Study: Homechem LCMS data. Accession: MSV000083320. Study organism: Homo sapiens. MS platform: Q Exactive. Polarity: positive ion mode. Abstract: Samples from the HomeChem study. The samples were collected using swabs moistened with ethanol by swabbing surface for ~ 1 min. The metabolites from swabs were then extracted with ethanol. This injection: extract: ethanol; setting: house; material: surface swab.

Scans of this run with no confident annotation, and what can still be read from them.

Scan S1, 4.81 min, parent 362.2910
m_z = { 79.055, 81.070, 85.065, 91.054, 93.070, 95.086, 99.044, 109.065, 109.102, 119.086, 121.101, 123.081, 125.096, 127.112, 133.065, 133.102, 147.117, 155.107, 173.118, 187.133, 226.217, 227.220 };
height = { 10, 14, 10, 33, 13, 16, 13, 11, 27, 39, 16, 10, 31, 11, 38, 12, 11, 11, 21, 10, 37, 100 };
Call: Tentative composition C19H40NO5+. This scan alone may not settle the call.
Peak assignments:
226.217 = C14H28NO+
187.133 = C10H19O3+
173.118 = C9H17O3+
155.107 = C9H15O2+
147.117 = C11H15+
133.102 = C10H13+
133.065 = C9H9O+
127.112 = C8H15O+
125.096 = C8H13O+
123.081 = C8H11O+
121.101 = C9H13+
119.086 = C9H11+
109.102 = C8H13+
109.065 = C7H9O+
99.044 = C5H7O2+
95.086 = C7H11+
93.070 = C7H9+
91.054 = C7H7+
85.065 = C5H9O+
81.070 = C6H9+
79.055 = C6H7+

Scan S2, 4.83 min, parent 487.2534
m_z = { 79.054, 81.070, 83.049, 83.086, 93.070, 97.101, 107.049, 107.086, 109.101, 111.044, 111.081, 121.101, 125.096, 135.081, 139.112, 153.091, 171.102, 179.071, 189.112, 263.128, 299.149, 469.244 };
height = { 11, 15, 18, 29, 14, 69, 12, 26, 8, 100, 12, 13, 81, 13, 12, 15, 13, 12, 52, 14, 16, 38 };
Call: Tentative composition C24H39O10+.
Chance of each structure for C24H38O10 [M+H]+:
O=C(O)CCCCCCCC(=O)OC1COC2C(OC(=O)CCCCCCCC(=O)O)COC12 (in silico): 0.18
other: 0.82
Peak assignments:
469.244 = C24H37O9+
299.149 = C15H23O6+
263.128 = C15H19O4+
189.112 = C9H17O4+
179.071 = C10H11O3+
171.102 = C9H15O3+
153.091 = C9H13O2+
139.112 = C9H15O+
135.081 = C9H11O+
125.096 = C8H13O+
121.101 = C9H13+
111.081 = C7H11O+
111.044 = C6H7O2+
109.101 = C8H13+
107.086 = C8H11+
107.049 = C7H7O+
97.101 = C7H13+
93.070 = C7H9+
83.086 = C6H11+
83.049 = C5H7O+
81.070 = C6H9+
79.054 = C6H7+

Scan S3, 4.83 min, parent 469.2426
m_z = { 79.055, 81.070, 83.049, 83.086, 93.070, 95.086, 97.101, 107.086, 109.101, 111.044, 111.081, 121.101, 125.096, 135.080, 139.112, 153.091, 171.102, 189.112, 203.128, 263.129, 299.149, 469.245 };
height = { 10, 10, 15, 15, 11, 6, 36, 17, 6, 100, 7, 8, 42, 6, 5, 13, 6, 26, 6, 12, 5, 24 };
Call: Likely formula C22H38O9 ([M+Na]+, ion C22H38NaO9+). This scan alone may not settle the call.
Peak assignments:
469.245 = precursor
299.149 = C15H23O6+
203.128 = C10H19O4+
189.112 = C9H17O4+
171.102 = C9H15O3+
153.091 = C9H13O2+
139.112 = C9H15O+
135.080 = C9H11O+
125.096 = C8H13O+
121.101 = C9H13+
111.081 = C7H11O+
111.044 = C6H7O2+
109.101 = C8H13+
107.086 = C8H11+
97.101 = C7H13+
95.086 = C7H11+
93.070 = C7H9+
83.086 = C6H11+
83.049 = C5H7O+
81.070 = C6H9+
79.055 = C6H7+

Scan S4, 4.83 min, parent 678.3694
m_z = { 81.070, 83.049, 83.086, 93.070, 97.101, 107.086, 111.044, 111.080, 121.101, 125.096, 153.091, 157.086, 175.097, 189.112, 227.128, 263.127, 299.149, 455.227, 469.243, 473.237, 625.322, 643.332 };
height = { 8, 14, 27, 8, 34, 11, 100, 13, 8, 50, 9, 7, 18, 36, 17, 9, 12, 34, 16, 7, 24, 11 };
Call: Tentative composition C32H56NO14+.
Peak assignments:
643.332 = C32H51O13+
625.322 = C32H49O12+
473.237 = C23H37O10+
469.243 = C24H37O9+
455.227 = C23H35O9+
299.149 = C15H23O6+
263.127 = C15H19O4+
227.128 = C12H19O4+
189.112 = C9H17O4+
175.097 = C8H15O4+
157.086 = C8H13O3+
153.091 = C9H13O2+
125.096 = C8H13O+
121.101 = C9H13+
111.080 = C7H11O+
111.044 = C6H7O2+
107.086 = C8H11+
97.101 = C7H13+
93.070 = C7H9+
83.086 = C6H11+
83.049 = C5H7O+
81.070 = C6H9+

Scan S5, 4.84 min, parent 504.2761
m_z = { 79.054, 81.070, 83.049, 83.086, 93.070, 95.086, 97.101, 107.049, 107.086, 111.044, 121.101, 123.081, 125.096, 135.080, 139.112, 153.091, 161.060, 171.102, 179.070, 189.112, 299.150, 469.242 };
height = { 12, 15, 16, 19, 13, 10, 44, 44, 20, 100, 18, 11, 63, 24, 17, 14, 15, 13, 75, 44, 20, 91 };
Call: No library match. No formula scored well. By mass alone: 171.102 C9H15O3+, 139.112 C9H15O+, 135.080 C9H11O+, 125.096 C8H13O+, 123.081 C8H11O+, 121.101 C9H13+, 111.044 C6H7O2+, 107.086 C8H11+, 107.049 C7H7O+, 97.101 C7H13+, 95.086 C7H11+, 93.070 C7H9+, 83.086 C6H11+, 83.049 C5H7O+, 81.070 C6H9+, 79.054 C6H7+.

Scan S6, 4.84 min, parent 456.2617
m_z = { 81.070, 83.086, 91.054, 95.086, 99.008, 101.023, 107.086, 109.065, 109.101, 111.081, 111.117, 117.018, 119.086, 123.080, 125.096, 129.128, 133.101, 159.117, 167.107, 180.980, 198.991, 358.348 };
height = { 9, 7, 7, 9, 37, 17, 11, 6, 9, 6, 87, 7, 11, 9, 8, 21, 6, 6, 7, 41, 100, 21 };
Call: Tentative composition C20H42NO8S+.
Peak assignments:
198.991 = C4H7O7S+
180.980 = C4H5O6S+
167.107 = C10H15O2+
159.117 = C12H15+
133.101 = C10H13+
129.128 = C8H17O+
125.096 = C8H13O+
123.080 = C8H11O+
119.086 = C9H11+
117.018 = C4H5O4+
111.117 = C8H15+
111.081 = C7H11O+
109.101 = C8H13+
109.065 = C7H9O+
107.086 = C8H11+
101.023 = C4H5O3+
99.008 = C4H3O3+
95.086 = C7H11+
91.054 = C7H7+
83.086 = C6H11+
81.070 = C6H9+

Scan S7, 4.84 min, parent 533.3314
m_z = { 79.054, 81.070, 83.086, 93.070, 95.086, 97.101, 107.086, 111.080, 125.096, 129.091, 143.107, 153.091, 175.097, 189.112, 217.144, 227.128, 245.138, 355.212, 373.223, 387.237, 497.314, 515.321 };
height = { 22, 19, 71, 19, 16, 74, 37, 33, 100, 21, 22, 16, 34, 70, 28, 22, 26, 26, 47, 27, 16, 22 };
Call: Tentative composition C27H49O10+.
Peak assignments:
515.321 = C27H47O9+
497.314 = C27H45O8+
387.237 = C20H35O7+
373.223 = C19H33O7+
355.212 = C19H31O6+
245.138 = C12H21O5+
227.128 = C12H19O4+
217.144 = C11H21O4+
189.112 = C9H17O4+
175.097 = C8H15O4+
153.091 = C9H13O2+
143.107 = C8H15O2+
129.091 = C7H13O2+
125.096 = C8H13O+
111.080 = C7H11O+
107.086 = C8H11+
97.101 = C7H13+
95.086 = C7H11+
93.070 = C7H9+
83.086 = C6H11+
81.070 = C6H9+
79.054 = C6H7+

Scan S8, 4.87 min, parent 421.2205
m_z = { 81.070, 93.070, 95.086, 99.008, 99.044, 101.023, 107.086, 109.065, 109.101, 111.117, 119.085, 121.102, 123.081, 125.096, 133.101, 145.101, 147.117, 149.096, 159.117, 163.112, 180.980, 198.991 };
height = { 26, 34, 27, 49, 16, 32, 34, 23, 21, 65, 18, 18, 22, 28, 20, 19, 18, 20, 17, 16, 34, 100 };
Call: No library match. No formula scored well. By mass alone: 163.112 C11H15O+, 159.117 C12H15+, 149.096 C10H13O+, 147.117 C11H15+, 145.101 C11H13+, 133.101 C10H13+, 125.096 C8H13O+, 123.081 C8H11O+, 121.102 C9H13+, 119.085 C9H11+, 111.117 C8H15+, 109.101 C8H13+, 109.065 C7H9O+, 107.086 C8H11+, 101.023 C4H5O3+, 99.044 C5H7O2+, 99.008 C4H3O3+, 95.086 C7H11+, 93.070 C7H9+, 81.070 C6H9+.

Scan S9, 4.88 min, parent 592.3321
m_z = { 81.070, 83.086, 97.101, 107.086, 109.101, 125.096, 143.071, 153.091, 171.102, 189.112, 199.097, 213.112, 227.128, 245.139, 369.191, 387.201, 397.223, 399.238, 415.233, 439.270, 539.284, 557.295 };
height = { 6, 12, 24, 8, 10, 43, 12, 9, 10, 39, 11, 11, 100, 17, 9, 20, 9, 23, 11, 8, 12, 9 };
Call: Tentative composition C28H50NO12+.
Peak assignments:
557.295 = C28H45O11+
539.284 = C28H43O10+
439.270 = C24H39O7+
415.233 = C21H35O8+
399.238 = C21H35O7+
397.223 = C21H33O7+
387.201 = C19H31O8+
369.191 = C19H29O7+
245.139 = C12H21O5+
227.128 = C12H19O4+
213.112 = C11H17O4+
199.097 = C10H15O4+
189.112 = C9H17O4+
171.102 = C9H15O3+
153.091 = C9H13O2+
143.071 = C7H11O3+
125.096 = C8H13O+
109.101 = C8H13+
107.086 = C8H11+
97.101 = C7H13+
83.086 = C6H11+
81.070 = C6H9+

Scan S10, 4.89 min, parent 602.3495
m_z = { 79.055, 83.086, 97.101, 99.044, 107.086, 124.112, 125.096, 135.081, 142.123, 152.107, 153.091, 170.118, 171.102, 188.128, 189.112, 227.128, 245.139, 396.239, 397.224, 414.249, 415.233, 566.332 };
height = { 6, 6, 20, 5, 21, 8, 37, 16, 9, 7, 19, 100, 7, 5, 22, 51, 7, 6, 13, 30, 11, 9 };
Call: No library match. No formula scored well. By mass alone: 171.102 C9H15O3+, 170.118 C9H16NO2+, 152.107 C9H14NO+, 142.123 C8H16NO+, 135.081 C9H11O+, 125.096 C8H13O+, 124.112 C8H14N+, 107.086 C8H11+, 99.044 C5H7O2+, 97.101 C7H13+, 83.086 C6H11+, 79.055 C6H7+.

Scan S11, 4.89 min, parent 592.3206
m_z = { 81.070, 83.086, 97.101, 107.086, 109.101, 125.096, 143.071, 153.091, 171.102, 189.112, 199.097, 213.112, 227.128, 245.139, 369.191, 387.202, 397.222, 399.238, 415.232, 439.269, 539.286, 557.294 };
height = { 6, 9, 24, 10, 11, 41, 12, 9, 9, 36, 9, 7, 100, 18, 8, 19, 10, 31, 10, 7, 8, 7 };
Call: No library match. No formula scored well. By mass alone: 171.102 C9H15O3+, 143.071 C7H11O3+, 125.096 C8H13O+, 109.101 C8H13+, 107.086 C8H11+, 97.101 C7H13+, 83.086 C6H11+, 81.070 C6H9+.

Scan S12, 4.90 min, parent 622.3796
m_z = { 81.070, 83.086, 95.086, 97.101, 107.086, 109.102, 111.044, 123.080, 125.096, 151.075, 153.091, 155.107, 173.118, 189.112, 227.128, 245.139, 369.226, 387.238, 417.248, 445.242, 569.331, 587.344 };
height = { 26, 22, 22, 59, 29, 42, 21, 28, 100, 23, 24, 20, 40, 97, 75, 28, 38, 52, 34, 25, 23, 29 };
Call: Likely formula C30H52O12 ([M+NH4]+, ion C30H56NO12+).
Peak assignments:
587.344 = C30H51O11+
569.331 = C30H49O10+
445.242 = C22H37O9+
417.248 = C21H37O8+
387.238 = C20H35O7+
369.226 = C20H33O6+
245.139 = C12H21O5+
227.128 = C12H19O4+
189.112 = C9H17O4+
173.118 = C9H17O3+
155.107 = C9H15O2+
153.091 = C9H13O2+
151.075 = C9H11O2+
125.096 = C8H13O+
123.080 = C8H11O+
111.044 = C6H7O2+
109.102 = C8H13+
107.086 = C8H11+
97.101 = C7H13+
95.086 = C7H11+
83.086 = C6H11+
81.070 = C6H9+

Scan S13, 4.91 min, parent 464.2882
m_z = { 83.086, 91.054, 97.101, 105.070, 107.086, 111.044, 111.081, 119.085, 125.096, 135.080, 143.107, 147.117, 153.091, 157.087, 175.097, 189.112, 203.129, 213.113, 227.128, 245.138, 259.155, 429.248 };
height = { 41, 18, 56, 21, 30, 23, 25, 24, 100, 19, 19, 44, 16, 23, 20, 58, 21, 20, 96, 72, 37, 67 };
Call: Tentative composition C22H42NO9+.
Peak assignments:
429.248 = C22H37O8+
259.155 = C13H23O5+
245.138 = C12H21O5+
227.128 = C12H19O4+
213.113 = C11H17O4+
203.129 = C10H19O4+
189.112 = C9H17O4+
175.097 = C8H15O4+
157.087 = C8H13O3+
153.091 = C9H13O2+
147.117 = C11H15+
143.107 = C8H15O2+
135.080 = C9H11O+
125.096 = C8H13O+
119.085 = C9H11+
111.081 = C7H11O+
111.044 = C6H7O2+
107.086 = C8H11+
105.070 = C8H9+
97.101 = C7H13+
91.054 = C7H7+
83.086 = C6H11+

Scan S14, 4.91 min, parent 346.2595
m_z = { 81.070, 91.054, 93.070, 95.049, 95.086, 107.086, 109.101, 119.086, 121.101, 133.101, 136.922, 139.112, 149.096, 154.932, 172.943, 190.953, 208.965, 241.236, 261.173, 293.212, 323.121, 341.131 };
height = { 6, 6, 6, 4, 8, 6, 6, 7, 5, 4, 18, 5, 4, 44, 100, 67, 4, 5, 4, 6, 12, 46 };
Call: Composition C18H36NO5+; not identified further. This scan alone may not settle the call. Some main peaks are unassigned, so the spectrum may be mixed.

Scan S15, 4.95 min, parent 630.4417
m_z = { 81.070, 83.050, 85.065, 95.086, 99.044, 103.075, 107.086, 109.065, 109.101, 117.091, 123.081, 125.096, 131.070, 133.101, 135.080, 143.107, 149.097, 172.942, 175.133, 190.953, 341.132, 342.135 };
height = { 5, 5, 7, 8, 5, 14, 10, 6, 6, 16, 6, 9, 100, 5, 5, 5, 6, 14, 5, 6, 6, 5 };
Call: Likely formula C30H60O12 ([M+NH4]+, ion C30H64NO12+).
Peak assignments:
175.133 = C9H19O3+
149.097 = C10H13O+
143.107 = C8H15O2+
135.080 = C9H11O+
133.101 = C10H13+
131.070 = C6H11O3+
125.096 = C8H13O+
123.081 = C8H11O+
117.091 = C6H13O2+
109.101 = C8H13+
109.065 = C7H9O+
107.086 = C8H11+
103.075 = C5H11O2+
99.044 = C5H7O2+
95.086 = C7H11+
85.065 = C5H9O+
83.050 = C5H7O+
81.070 = C6H9+

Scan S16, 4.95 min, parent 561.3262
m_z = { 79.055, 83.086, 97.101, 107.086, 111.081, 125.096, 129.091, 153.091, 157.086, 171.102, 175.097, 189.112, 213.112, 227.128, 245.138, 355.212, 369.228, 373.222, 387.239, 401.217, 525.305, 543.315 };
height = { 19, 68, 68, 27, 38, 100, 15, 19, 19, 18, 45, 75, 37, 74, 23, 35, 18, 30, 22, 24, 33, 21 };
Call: Tentative composition C28H49O11+.
Peak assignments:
543.315 = C28H47O10+
525.305 = C28H45O9+
401.217 = C20H33O8+
387.239 = C20H35O7+
373.222 = C19H33O7+
369.228 = C20H33O6+
355.212 = C19H31O6+
245.138 = C12H21O5+
227.128 = C12H19O4+
213.112 = C11H17O4+
189.112 = C9H17O4+
175.097 = C8H15O4+
171.102 = C9H15O3+
157.086 = C8H13O3+
153.091 = C9H13O2+
129.091 = C7H13O2+
125.096 = C8H13O+
111.081 = C7H11O+
107.086 = C8H11+
97.101 = C7H13+
83.086 = C6H11+
79.055 = C6H7+

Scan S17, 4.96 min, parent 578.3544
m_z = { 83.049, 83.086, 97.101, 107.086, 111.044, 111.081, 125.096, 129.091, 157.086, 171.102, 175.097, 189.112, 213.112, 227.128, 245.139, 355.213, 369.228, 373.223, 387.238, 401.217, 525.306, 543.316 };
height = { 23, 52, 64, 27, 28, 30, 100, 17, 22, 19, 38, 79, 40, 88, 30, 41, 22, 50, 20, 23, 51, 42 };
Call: Tentative composition C28H52NO11+.
Peak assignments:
543.316 = C28H47O10+
525.306 = C28H45O9+
401.217 = C20H33O8+
387.238 = C20H35O7+
373.223 = C19H33O7+
369.228 = C20H33O6+
355.213 = C19H31O6+
245.139 = C12H21O5+
227.128 = C12H19O4+
213.112 = C11H17O4+
189.112 = C9H17O4+
175.097 = C8H15O4+
171.102 = C9H15O3+
157.086 = C8H13O3+
129.091 = C7H13O2+
125.096 = C8H13O+
111.081 = C7H11O+
111.044 = C6H7O2+
107.086 = C8H11+
97.101 = C7H13+
83.086 = C6H11+
83.049 = C5H7O+

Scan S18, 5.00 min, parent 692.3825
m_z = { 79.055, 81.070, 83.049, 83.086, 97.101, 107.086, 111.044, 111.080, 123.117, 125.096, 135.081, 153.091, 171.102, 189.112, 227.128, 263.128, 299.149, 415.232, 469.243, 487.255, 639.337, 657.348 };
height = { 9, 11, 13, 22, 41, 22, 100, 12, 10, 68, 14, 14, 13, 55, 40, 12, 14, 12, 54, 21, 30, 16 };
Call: Tentative composition C33H58NO14+.
Peak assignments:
657.348 = C33H53O13+
639.337 = C33H51O12+
487.255 = C24H39O10+
469.243 = C24H37O9+
415.232 = C21H35O8+
299.149 = C15H23O6+
263.128 = C15H19O4+
227.128 = C12H19O4+
189.112 = C9H17O4+
171.102 = C9H15O3+
153.091 = C9H13O2+
135.081 = C9H11O+
125.096 = C8H13O+
123.117 = C9H15+
111.080 = C7H11O+
111.044 = C6H7O2+
107.086 = C8H11+
97.101 = C7H13+
83.086 = C6H11+
83.049 = C5H7O+
81.070 = C6H9+
79.055 = C6H7+

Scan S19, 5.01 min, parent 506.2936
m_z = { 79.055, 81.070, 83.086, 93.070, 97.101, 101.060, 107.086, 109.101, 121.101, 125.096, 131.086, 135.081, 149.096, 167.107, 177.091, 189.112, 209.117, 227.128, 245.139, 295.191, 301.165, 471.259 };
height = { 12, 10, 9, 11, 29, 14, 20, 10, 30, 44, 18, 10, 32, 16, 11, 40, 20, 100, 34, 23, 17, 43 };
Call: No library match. Tentative formulas, best first: C28H44NO5S+ 0.59. Assuming C28H44NO5S+: fragments: 471.259 C28H39O4S+, 295.191 C17H27O4+, 245.139 C12H21O5+, 227.128 C12H19O4+, 209.117 C12H17O3+, 189.112 C9H17O4+, 177.091 C11H13O2+, 167.107 C10H15O2+, 149.096 C10H13O+, 135.081 C9H11O+, 131.086 C10H11+, 125.096 C8H13O+, 121.101 C9H13+, 109.101 C8H13+, 107.086 C8H11+, 101.060 C5H9O2+, 97.101 C7H13+, 93.070 C7H9+, 83.086 C6H11+, 81.070 C6H9+, 79.055 C6H7+.

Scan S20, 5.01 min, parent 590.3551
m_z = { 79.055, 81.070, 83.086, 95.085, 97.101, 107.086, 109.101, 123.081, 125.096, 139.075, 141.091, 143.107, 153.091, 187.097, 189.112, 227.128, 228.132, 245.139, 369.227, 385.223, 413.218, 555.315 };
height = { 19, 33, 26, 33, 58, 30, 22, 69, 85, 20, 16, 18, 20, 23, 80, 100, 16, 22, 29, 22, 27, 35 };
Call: Tentative composition C29H52NO11+.
Peak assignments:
555.315 = C29H47O10+
413.218 = C21H33O8+
385.223 = C20H33O7+
369.227 = C20H33O6+
245.139 = C12H21O5+
227.128 = C12H19O4+
189.112 = C9H17O4+
187.097 = C9H15O4+
153.091 = C9H13O2+
143.107 = C8H15O2+
141.091 = C8H13O2+
139.075 = C8H11O2+
125.096 = C8H13O+
123.081 = C8H11O+
109.101 = C8H13+
107.086 = C8H11+
97.101 = C7H13+
95.085 = C7H11+
83.086 = C6H11+
81.070 = C6H9+
79.055 = C6H7+

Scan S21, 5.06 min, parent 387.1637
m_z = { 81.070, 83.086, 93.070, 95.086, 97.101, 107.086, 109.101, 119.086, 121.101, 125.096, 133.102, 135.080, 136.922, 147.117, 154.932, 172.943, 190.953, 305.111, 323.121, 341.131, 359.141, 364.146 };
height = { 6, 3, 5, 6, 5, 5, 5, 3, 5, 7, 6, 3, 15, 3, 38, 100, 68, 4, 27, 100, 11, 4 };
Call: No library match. No formula scored well. By mass alone: 133.102 C10H13+, 125.096 C8H13O+, 107.086 C8H11+, 95.086 C7H11+, 81.070 C6H9+.

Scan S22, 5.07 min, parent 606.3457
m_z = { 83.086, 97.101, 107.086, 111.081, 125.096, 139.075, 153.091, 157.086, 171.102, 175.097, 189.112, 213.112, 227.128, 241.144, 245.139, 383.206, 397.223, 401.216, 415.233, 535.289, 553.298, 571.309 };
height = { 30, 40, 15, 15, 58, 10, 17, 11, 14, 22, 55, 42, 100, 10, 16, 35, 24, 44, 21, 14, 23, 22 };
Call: Tentative composition C29H52NO12+.
Peak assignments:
535.289 = C29H43O9+
415.233 = C21H35O8+
401.216 = C20H33O8+
397.223 = C21H33O7+
383.206 = C20H31O7+
245.139 = C12H21O5+
241.144 = C13H21O4+
227.128 = C12H19O4+
213.112 = C11H17O4+
189.112 = C9H17O4+
175.097 = C8H15O4+
171.102 = C9H15O3+
157.086 = C8H13O3+
153.091 = C9H13O2+
139.075 = C8H11O2+
125.096 = C8H13O+
111.081 = C7H11O+
107.086 = C8H11+
97.101 = C7H13+
83.086 = C6H11+
